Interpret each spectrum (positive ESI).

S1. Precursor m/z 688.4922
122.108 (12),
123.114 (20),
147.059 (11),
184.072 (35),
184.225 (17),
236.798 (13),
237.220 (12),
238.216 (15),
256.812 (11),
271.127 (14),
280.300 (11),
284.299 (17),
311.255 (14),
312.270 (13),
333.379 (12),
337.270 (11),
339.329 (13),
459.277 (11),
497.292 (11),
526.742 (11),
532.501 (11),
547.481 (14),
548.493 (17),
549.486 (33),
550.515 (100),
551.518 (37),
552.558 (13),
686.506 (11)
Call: Best ion formula, uncertain: C37H71NO8P+. (p = 0.57). RT 8.3 min.
Assigned peaks: 237.220: C16H29O+ | 238.216: C15H28NO+ | 280.300: C19H38N+ | 311.255: C19H35O3+ | 312.270: C22H34N+ | 337.270: C21H37O3+ | 547.481: C32H68O4P+ (C5H3NO4 lost) | 549.486: C35H65O4+ (C2H6NO4P lost) | 550.515: C35H68NO3+ (C2H3O5P lost)

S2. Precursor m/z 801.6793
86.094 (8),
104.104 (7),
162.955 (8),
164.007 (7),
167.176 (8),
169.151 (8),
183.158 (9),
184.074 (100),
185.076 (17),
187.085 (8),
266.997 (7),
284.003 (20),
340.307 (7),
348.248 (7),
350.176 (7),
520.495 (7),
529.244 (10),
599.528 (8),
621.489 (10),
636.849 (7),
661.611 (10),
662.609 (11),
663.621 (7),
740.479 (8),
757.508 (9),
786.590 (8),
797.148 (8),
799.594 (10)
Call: A weak lead: SM 41:1;O2, C46H93N2O6P, [M+H]+. (p = 0.57). RT 10.0 min.

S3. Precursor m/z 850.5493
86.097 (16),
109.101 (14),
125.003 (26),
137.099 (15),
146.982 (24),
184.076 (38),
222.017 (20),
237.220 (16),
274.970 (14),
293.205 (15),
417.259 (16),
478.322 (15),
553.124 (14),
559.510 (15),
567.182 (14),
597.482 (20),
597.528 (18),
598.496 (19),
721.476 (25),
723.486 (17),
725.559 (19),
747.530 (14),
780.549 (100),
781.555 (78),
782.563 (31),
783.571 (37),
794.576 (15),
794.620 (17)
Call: By mass alone: 109.101 C8H13+, 86.097 C5H12N+. RT 10.2 min.

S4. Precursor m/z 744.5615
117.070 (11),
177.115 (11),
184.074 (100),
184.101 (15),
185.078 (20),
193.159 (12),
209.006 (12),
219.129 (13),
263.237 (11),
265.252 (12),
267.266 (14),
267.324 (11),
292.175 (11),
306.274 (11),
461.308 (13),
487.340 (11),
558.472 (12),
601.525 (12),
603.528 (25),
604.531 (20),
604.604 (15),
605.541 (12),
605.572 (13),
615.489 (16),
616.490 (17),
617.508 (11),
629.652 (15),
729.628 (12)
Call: By mass alone: 117.070 C9H9+. RT 10.8 min.

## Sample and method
Acquired on: maXis
Study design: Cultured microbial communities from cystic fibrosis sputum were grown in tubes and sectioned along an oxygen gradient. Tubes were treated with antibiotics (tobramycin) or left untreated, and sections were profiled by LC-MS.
This injection: run type: blank
Data set: 3D WinCF Tubes
Keywords: cystic fibrosis
